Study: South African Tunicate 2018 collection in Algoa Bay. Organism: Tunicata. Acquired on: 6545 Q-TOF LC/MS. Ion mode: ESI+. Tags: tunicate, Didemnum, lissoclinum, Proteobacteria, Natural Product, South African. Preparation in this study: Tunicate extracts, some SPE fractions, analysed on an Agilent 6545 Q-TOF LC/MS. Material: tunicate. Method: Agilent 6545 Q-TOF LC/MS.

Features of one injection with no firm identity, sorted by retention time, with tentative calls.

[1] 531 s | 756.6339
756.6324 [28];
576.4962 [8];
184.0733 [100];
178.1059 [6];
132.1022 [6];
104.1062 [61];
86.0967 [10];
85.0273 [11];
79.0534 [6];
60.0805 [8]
Small ions: 132.1022 C6H14NO2+, 104.1062 C5H14NO+, 86.0967 C5H12N+, 79.0534 C6H7+, 60.0805 C3H10N+. Commonly read as 104.1062 (choline), though other structures fit.

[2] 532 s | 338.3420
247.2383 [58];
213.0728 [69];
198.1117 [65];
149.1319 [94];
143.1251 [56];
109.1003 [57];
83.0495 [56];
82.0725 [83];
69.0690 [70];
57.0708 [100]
Composition C22H44NO+; not identified further. A better scan would help confirm this. Much of the strong signal is not assigned to this ion.

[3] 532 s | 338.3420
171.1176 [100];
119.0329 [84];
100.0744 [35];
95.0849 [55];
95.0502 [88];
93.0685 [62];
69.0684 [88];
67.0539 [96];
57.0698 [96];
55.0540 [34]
Ion formula probably C22H44NO+.

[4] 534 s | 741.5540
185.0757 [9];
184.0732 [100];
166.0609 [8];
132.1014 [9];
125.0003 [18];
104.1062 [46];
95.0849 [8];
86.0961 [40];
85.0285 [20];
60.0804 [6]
Small ions: 104.1062 C5H14NO+, 95.0849 C7H11+, 86.0961 C5H12N+, 85.0285 C4H5O2+, 60.0804 C3H10N+. Commonly read as 104.1062 (choline), 85.0285 (the acylcarnitine marker), though other structures fit. Formula candidates: C41H78N2O7P+, score 0.36.

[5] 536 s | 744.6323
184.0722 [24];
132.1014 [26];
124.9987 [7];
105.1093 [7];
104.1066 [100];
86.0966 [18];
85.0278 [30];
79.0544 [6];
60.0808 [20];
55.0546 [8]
Small ions: 104.1066 C5H14NO+, 86.0966 C5H12N+, 85.0278 C4H5O2+, 79.0544 C6H7+, 60.0808 C3H10N+, 55.0546 C4H7+. Commonly read as 104.1066 (choline), 85.0278 (the acylcarnitine marker), though other structures fit. Formula candidates: C43H86NO8+, score 0.41.

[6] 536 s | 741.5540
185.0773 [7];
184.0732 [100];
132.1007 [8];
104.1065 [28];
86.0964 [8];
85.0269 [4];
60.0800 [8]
Small ions: 104.1065 C5H14NO+, 86.0964 C5H12N+, 60.0800 C3H10N+. Commonly read as 104.1065 (choline), though other structures fit.

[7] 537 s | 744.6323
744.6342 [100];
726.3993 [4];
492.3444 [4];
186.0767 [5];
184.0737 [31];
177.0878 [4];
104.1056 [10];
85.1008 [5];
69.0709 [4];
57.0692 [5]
Small ions: 85.1008 C6H13+, 57.0692 C4H9+.

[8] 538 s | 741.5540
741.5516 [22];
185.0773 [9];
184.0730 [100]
Tentatively the lipid SM 36:4;O3 (C41H77N2O7P, [M+H]+). (p = 0.61)
